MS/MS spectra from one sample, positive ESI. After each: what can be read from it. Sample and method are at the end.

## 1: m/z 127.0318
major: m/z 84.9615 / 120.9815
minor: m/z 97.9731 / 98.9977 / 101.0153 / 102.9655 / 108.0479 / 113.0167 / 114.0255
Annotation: Likely inorganic or metal-containing ion. A better scan would help confirm this. (p = 0.67). Observed at 68 s.

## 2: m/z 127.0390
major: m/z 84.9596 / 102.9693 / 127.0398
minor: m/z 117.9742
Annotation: Likely inorganic or metal-containing ion. (p = 0.80). Observed at 69 s.

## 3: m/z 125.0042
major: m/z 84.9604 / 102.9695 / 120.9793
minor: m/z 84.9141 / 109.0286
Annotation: Likely inorganic or metal-containing ion. A better scan would help confirm this. (p = 0.52). Observed at 75 s.

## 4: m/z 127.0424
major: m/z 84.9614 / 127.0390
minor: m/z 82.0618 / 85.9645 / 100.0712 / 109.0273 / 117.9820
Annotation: Likely inorganic or metal-containing ion. A better scan would help confirm this. (p = 0.61). Observed at 79 s.

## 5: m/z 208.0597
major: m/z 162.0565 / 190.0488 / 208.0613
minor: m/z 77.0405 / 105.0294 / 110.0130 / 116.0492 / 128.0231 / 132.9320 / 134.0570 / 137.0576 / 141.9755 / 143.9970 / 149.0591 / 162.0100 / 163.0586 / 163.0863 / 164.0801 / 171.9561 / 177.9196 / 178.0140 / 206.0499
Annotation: The ion is C10H10NO4+. A better scan would help confirm this. Observed at 93 s.

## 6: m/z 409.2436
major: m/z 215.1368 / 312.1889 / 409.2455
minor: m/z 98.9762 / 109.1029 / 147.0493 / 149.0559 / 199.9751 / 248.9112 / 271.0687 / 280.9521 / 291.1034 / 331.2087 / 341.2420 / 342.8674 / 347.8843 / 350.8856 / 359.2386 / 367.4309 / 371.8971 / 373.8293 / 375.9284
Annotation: Tentative composition C20H33N4O5+. A better scan would help confirm this. Observed at 97 s.

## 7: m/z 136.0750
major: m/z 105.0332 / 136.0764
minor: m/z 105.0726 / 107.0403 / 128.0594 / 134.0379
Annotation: Tentative composition C8H10NO+. Observed at 104 s.

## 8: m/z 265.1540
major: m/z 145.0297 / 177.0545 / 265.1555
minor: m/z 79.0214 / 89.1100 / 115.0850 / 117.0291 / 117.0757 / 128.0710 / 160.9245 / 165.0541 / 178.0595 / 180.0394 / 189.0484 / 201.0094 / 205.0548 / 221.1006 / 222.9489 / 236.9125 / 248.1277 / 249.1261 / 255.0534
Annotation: Tentatively Feruloylputrescine, COc1cc(C=CC(=O)NCCCCN)ccc1O or a related isomer (C14H20N2O3, [M+H]+). A better scan would help confirm this. (p = 0.69). Observed at 111 s.
Peak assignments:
m/z 117.0291 C3H5N2O3+
m/z 165.0541 C9H9O3+
m/z 177.0545 C10H9O3+
m/z 248.1277 C14H18NO3+
m/z 265.1555 precursor
Chance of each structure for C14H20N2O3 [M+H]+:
Feruloylputrescine, COc1cc(C=CC(=O)NCCCCN)ccc1O (39%)
COc1ccc(C=CC(=O)NCCCCN)cc1O (22%)
not listed (39%)

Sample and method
Source: Homo sapiens
Acquired on: impact
Material: feces
Method: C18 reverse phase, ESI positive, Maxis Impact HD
Clinical group: healthy
Time: day 18
Extract: ethanol-water (9:1)
Dataset: Malawi Legume Study
